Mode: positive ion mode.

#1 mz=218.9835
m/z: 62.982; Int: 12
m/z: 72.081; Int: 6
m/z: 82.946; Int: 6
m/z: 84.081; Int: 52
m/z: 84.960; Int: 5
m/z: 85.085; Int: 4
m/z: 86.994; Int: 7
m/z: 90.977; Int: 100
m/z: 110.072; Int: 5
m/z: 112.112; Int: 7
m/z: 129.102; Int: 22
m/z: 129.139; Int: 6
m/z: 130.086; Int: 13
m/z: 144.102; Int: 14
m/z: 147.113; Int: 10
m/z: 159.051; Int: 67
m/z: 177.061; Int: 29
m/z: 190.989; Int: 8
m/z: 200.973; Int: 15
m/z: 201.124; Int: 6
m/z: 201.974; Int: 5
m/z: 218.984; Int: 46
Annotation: Tentative composition C7H4N2NaO3S+. This spectrum alone may not be enough to confirm it. Some main peaks are unassigned, so the spectrum may be mixed. tR 13 s.

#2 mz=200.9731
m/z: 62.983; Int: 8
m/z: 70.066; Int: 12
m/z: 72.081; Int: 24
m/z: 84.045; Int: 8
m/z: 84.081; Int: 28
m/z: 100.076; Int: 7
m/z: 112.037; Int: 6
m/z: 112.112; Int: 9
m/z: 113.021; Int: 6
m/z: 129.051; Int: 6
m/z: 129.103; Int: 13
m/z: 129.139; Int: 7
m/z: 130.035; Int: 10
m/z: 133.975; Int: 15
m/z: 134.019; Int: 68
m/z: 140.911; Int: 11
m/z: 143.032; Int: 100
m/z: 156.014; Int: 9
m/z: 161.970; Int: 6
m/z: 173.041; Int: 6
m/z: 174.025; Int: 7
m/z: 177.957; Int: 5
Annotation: No annotation. tR 13 s.

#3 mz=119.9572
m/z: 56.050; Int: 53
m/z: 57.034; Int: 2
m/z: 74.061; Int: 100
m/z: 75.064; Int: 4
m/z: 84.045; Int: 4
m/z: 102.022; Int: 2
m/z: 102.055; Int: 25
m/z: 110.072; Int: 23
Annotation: Reads as inorganic or metal-containing ion. This scan alone may not settle the call. Confidence 0.78. tR 14 s.

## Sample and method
Species: Homo sapiens
Acquired on: Q Exactive
Study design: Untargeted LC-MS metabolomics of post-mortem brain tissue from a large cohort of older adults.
This injection: material: brain tissue
Study: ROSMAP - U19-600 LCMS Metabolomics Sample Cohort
Keywords: brain
